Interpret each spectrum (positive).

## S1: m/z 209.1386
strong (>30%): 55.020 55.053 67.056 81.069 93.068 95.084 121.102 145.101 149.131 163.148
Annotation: Best ion formula, uncertain: C9H21O5+. Much of the strong signal is not assigned to this ion. Eluted at 1077 s.

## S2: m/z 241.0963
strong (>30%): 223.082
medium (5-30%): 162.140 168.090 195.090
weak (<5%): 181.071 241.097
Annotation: Best ion formula, uncertain: C14H13N2O2+. A better scan would help confirm this. Eluted at 1080 s.

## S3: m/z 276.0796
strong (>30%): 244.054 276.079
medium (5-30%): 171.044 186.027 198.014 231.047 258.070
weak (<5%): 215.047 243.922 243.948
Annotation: [M+H]+ of C13H13N3O2S, probably Collismycin A, COc1cc(-c2ccccn2)nc(C=NO)c1SC. Eluted at 1086 s.
Structure candidates for C13H13N3O2S [M+H]+, most likely first: Collismycin A, COc1cc(-c2ccccn2)nc(C=NO)c1SC 0.83; none of these 0.17
Fragment ions: 276.079: C13H14N3O2S+ (precursor); 258.070: C13H12N3OS+ (H2O lost); 244.054: C12H10N3OS+ (CH4O lost); 171.044: C11H7O2+

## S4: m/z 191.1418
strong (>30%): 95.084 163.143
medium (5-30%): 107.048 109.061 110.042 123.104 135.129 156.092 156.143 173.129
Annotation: Best ion formula, uncertain: C13H19O+. Another ion of the same compound would help confirm this. Eluted at 1102 s.

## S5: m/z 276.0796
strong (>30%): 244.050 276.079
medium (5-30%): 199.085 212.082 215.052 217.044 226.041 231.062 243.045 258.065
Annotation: [M+H]+ of C13H13N3O2S, probably Collismycin A, COc1cc(-c2ccccn2)nc(C=NO)c1SC. Eluted at 1112 s.

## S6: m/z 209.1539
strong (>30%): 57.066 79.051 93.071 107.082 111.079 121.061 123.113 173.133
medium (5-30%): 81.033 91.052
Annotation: Ion formula C13H21O2+; adduct and structure open. Much of the strong signal is not assigned to this ion. Eluted at 1113 s.

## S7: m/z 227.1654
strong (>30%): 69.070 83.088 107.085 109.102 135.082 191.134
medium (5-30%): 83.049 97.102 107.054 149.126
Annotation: Best ion formula, uncertain: C13H23O3+. Much of the strong signal is not assigned to this ion. Eluted at 1130 s.

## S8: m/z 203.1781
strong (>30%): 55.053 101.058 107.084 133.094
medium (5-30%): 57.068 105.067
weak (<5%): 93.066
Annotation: Best ion formula, uncertain: C15H23+. A better scan would help confirm this. Eluted at 1134 s.
Fragment ions: 107.084: C8H11+ (C7H12 lost); 57.068: C4H9+; 55.053: C4H7+

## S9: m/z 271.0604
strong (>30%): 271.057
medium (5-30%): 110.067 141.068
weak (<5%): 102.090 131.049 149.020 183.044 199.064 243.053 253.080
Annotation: Ion formula C15H11O5+; adduct and structure open. A better scan would help confirm this. Eluted at 1142 s.

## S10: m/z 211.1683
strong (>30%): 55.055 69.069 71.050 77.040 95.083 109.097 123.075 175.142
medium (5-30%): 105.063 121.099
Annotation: Best ion formula, uncertain: C13H23O2+. Much of the strong signal is not assigned to this ion. Eluted at 1142 s.

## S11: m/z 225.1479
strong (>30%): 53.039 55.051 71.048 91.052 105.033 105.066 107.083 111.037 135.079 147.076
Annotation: Best ion formula, uncertain: C13H21O3+. Much of the strong signal is not assigned to this ion. Eluted at 1148 s.

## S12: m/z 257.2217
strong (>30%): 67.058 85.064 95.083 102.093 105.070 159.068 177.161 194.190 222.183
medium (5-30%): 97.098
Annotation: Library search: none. Tentative formulas, best first: C14H29N2O2+ (score 0.28, explains 54%). Precursor loses H2O + NH3 to 222.183. Low-mass fragments fit 102.093 C5H12NO+. Eluted at 1148 s.

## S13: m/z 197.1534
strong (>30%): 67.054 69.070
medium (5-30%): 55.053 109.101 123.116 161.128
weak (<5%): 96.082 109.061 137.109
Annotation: Ion C12H21O2+, likely [M+H]+ of C12H20O2; structure open. Eluted at 1157 s.
Fragment ions: 123.116: C9H15+ (C3H6O2 lost); 109.101: C8H13+ (C4H8O2 lost); 69.070: C5H9+; 67.054: C5H7+; 55.053: C4H7+

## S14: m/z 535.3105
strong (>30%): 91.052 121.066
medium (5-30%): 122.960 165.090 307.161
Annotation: [M+H]+ of C26H46O11; best candidate, uncertain: OCCOCCOCCOCCOCCOCCOCCOCCOCCOCCOc1ccccc1. A better scan would help confirm this. Eluted at 1158 s.
Structure candidates for C26H46O11 [M+H]+, most likely first: OCCOCCOCCOCCOCCOCCOCCOCCOCCOCCOc1ccccc1 0.60; none of these 0.40
Fragment ions: 165.090: C10H13O2+; 121.066: C8H9O+

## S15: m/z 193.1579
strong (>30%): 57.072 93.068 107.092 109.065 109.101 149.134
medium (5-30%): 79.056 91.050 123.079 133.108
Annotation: Ion C13H21O+, likely [M+H]+ of C13H20O; structure open. A better scan would help confirm this. Eluted at 1159 s.
Structure candidates for C13H20O [M+H]+, most likely first: CC(=O)CCC1=C(C)C=CCC1(C)C 0.35; Edulan II, CC1CC=C2C(C)(C)CC=CC2(C)O1 0.09; CC=CC=C1C2(C)CCC(O2)C1(C)C 0.07; none of these 0.49
Fragment ions: 149.134: C11H17+ (C2H4O lost); 123.079: C8H11O+ (C5H10 lost); 109.101: C8H13+ (C5H8O lost); 109.065: C7H9O+ (C6H12 lost); 79.056: C6H7+

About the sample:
Sample origin: Streptomyces sp.
Acquired on: 6530A Q-TOF LC/MS
Preparation in this study: Bacterial extracts at 300 ng/uL, 2 uL injection, reverse phase C18 LC, positive electrospray ionization on an Agilent 6530A Q-TOF.
Latitude and longitude as deposited: 26.59 N, 102.03 W
Study: Mexican Actinobacterial Isolates
Keywords: Streptomyces, Nocardia, Natural products
Repository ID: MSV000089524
